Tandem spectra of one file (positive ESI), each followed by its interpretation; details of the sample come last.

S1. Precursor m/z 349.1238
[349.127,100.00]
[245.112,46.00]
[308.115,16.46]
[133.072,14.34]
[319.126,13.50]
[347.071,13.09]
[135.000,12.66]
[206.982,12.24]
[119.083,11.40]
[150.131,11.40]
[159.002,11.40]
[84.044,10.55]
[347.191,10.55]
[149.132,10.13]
Small ions: 149.132 C11H17+, 84.044 C4H6NO+. Commonly read as 84.044 (glutamate or glutamine fragment), though other structures fit. Retention time: 2.9 min.

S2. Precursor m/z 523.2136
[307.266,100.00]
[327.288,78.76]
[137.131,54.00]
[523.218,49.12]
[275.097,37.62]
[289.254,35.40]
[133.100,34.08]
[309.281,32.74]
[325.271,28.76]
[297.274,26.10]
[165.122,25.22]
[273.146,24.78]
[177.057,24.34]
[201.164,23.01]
No confident match or formula. Retention time: 3.3 min.

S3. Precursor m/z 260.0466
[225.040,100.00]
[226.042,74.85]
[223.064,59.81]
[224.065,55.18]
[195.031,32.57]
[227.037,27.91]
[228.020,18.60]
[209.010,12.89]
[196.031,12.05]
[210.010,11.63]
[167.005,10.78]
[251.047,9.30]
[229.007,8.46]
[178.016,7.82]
Neutral losses: CH4O to 228.020, CH2O2 + H2O to 196.031. Retention time: 4.8 min.

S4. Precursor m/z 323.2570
[277.216,100.00] "C18H29O2+ (C2H6O lost)"
[179.143,50.98] "C12H19O+"
[161.131,19.23] "C12H17+"
[151.111,18.27] "C10H15O+"
[321.189,17.63]
[133.102,15.06] "C10H13+"
[321.141,14.43]
[323.258,13.46] "C20H35O3+ precursor"
[299.043,12.18]
[123.143,11.22]
[251.087,10.25]
[99.079,9.30] "C6H11O+"
[105.067,8.97]
[303.111,8.65]
Ion C20H35O3+, likely [M+H]+ of C20H34O3; structure open. Retention time: 9.5 min.

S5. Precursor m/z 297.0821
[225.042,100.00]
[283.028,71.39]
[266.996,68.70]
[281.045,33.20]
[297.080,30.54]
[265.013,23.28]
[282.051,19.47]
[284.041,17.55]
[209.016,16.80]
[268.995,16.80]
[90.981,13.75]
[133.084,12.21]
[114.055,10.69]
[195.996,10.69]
Small ions: 114.055 C5H8NO2+. Retention time: 10.5 min.

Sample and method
Organism: Citrus sinensis
Instrument: maXis 4G
Sample: material: leaf; extract: ethanol (100%)
Project: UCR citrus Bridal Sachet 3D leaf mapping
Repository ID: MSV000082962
